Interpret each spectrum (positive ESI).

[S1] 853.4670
55.054 12 C4H7+
56.050 11 C3H6N+
70.065 100 C4H8N+
72.081 43 C4H10N+
83.060 10 C4H7N2+
84.044 22 C4H6NO+
84.081 48 C5H10N+
86.096 54 C5H12N+
101.070 6 C4H9N2O+
102.055 7 C4H8NO2+
110.071 22 C5H8N3+
120.081 39 C8H10N+
129.102 25 C6H13N2O+
136.076 16 C8H10NO+
ID: Best ion formula, uncertain: C39H65N8O13+. This ion alone may not settle the call. (p = 0.52). RT 5.0 min.

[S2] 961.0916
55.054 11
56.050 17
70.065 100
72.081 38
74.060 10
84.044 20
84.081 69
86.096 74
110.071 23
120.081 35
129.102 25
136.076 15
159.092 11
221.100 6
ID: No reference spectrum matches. No formula scored well. Low-mass fragments fit 159.092 C10H11N2+, 136.076 C8H10NO+, 129.102 C6H13N2O+, 120.081 C8H10N+, 110.071 C5H8N3+, 86.096 C5H12N+, 84.081 C5H10N+, 84.044 C4H6NO+, 74.060 C3H8NO+, 72.081 C4H10N+, 70.065 C4H8N+, 56.050 C3H6N+, 55.054 C4H7+. RT 5.0 min.

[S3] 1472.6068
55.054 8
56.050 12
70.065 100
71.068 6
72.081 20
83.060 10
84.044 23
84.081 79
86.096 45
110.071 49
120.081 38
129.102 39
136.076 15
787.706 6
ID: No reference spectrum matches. No formula scored well. Low-mass fragments fit 136.076 C8H10NO+, 129.102 C6H13N2O+, 120.081 C8H10N+, 110.071 C5H8N3+, 86.096 C5H12N+, 84.081 C5H10N+, 84.044 C4H6NO+, 83.060 C4H7N2+, 72.081 C4H10N+, 70.065 C4H8N+, 56.050 C3H6N+, 55.054 C4H7+. RT 4.9 min.

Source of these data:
Sample origin: Mus musculus
Acquired on: Q Exactive
This injection: material: ileum; extract: 70% methanol; genotype: Baat knockout
Dataset: BAAT knockout mouse metabolome
Accession: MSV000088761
